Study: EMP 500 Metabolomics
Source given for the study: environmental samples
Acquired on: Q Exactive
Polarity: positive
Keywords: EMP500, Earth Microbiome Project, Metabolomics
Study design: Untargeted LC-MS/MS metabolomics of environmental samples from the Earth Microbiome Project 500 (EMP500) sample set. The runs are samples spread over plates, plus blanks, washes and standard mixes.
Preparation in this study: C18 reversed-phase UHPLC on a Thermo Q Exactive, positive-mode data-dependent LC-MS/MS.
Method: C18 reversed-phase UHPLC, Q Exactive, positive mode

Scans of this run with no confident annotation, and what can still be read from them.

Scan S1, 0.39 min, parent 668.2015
152.0319 61 C5H7NNaO3+
170.0424 15 C5H9NNaO4+
192.0631 43 C8H11NNaO3+
219.0741 26 C9H12N2NaO3+
236.0530 13 C9H11NNaO5+
263.0636 67
275.1001 20
281.0740 52
299.0847 18
303.0944 25
321.1056 32
410.1166 31
539.1592 14 C20H28N4NaO12+
668.2022 100 precursor
Annotation?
Likely formula C25H35N5O15 ([M+Na]+, ion C25H35N5NaO15+). Likely class: Carboxylic acids and derivatives. This ion alone may not settle the call. Confidence 0.89.

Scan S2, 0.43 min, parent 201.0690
60.0449 2 C2H6NO+
70.0654 3 C4H8N+
86.0964 2 C5H12N+
121.0633 1
127.0319 2 C5H7N2S+ (loss of C3H6O2)
142.0435 1
142.0559 4
143.0274 20 C5H7N2OS+ (loss of C3H6O)
152.0277 6
153.0117 1 C6H5N2OS+ (loss of C2H8O)
168.0352 9 C7H8N2OS+•
170.0382 3
186.0458 12 C7H10N2O2S+•
201.0692 100 precursor
Identity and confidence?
Best ion formula, uncertain: C8H13N2O2S+. Confidence 0.80.

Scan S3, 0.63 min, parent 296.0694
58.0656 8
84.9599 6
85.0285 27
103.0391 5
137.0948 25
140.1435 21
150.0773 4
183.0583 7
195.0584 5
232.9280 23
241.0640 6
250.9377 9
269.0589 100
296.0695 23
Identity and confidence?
Formula candidates: C12H14N3O4S+, score 0.55. The first would be C12H13N3O4S as [M+H]+. Assuming C12H14N3O4S+: assigned ions: 269.0589 C11H13N2O4S+, 241.0640 C10H13N2O3S+, 195.0584 C9H11N2OS+, 183.0583 C8H11N2OS+, 103.0391 C4H7O3+, 85.0285 C4H5O2+, 58.0656 C3H8N+. Precursor loses HCN to 269.0589.
